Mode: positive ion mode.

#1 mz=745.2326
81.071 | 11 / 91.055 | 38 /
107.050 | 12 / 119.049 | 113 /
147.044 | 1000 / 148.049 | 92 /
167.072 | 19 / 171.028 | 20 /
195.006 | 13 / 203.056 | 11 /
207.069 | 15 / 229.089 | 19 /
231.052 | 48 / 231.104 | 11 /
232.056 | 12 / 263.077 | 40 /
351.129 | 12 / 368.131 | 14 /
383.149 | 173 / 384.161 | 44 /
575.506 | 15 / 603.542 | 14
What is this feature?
Ion formula probably C36H41O17+. (p = 0.51). Observed at 272 s.
Assigned peaks: m/z 383.149 C22H23O6+; m/z 263.077 C10H15O8+; m/z 147.044 C9H7O2+; m/z 119.049 C8H7O+

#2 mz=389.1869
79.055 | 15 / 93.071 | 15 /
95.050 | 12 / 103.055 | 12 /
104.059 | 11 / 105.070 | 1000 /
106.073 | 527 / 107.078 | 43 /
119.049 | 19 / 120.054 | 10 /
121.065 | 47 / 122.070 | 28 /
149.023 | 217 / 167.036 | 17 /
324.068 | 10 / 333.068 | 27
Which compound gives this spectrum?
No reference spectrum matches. Tentative formulas, best first: C24H25N2O3+, score 0.34. Low-mass fragments fit 105.070 C8H9+. Observed at 266 s.

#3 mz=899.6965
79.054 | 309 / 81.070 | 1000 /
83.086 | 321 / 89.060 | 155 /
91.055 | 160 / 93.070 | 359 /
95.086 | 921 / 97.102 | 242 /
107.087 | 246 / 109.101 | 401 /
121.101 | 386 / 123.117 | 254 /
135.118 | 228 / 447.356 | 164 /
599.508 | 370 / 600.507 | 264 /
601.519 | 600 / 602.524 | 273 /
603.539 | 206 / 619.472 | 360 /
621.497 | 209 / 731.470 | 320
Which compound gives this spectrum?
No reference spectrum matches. Formula: undetermined. Low-mass fragments fit 123.117 C9H15+, 121.101 C9H13+, 109.101 C8H13+, 97.102 C7H13+, 95.086 C7H11+, 93.070 C7H9+, 91.055 C7H7+, 89.060 C4H9O2+, 83.086 C6H11+, 81.070 C6H9+, 79.054 C6H7+. Commonly read as 91.055 (benzyl or tropylium), 89.060 (polyethylene glycol unit), though other structures fit. Observed at 393 s.

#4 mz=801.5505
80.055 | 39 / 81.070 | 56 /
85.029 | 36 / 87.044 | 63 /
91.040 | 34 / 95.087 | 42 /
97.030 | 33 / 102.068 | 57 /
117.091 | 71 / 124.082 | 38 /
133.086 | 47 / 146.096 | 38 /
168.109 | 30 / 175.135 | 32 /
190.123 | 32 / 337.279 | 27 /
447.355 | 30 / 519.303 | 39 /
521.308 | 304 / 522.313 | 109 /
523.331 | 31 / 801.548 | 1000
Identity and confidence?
Ion formula probably C45H78NaO10+. A better scan would help confirm this. (p = 0.69). Observed at 407 s.
Assigned peaks: m/z 801.548 C45H78NaO10+ (precursor); m/z 117.091 C6H13O2+; m/z 95.087 C7H11+; m/z 91.040 C3H7O3+; m/z 87.044 C4H7O2+; m/z 85.029 C4H5O2+; m/z 81.070 C6H9+

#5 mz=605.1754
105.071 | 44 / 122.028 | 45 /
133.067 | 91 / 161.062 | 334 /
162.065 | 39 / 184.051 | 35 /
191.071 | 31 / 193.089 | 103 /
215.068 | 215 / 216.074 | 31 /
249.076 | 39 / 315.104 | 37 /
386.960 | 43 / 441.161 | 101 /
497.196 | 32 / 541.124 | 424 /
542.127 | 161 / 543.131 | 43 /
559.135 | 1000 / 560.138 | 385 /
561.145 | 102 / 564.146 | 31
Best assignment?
Ion C27H31ClFN6O5S+, likely [M+H]+ of C27H30ClFN6O5S; structure open. (p = 0.80). Observed at 253 s.
Assigned peaks: m/z 559.135 C25H25ClFN6O4S+ (C2H6O lost); m/z 541.124 C25H23ClFN6O3S+ (C2H8O2 lost); m/z 133.067 C6H10FO2+

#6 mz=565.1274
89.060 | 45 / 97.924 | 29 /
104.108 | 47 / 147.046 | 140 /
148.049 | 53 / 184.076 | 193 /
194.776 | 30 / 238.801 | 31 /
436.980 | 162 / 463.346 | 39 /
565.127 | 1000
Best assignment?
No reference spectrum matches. Formula: undetermined. Low-mass fragments fit 104.108 C5H14NO+, 89.060 C4H9O2+. Commonly read as 104.108 (choline), 89.060 (polyethylene glycol unit), though other structures fit. Observed at 263 s.

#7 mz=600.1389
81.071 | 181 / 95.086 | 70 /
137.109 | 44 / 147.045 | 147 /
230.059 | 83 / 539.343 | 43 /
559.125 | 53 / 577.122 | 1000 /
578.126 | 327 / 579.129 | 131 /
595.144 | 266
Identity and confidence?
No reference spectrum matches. Formula: undetermined. Low-mass fragments fit 95.086 C7H11+, 81.071 C6H9+. Observed at 261 s.

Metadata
Species: Zea mays with Bacillus subtilis
MS platform: Q-Exactive
Preparation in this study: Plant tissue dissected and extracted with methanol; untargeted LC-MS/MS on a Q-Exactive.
Material: corn plant tissue
Extract: methanol
Treatment: Bacillus subtilis inoculation
Title: Corn-Bacillus Interaction V
Repository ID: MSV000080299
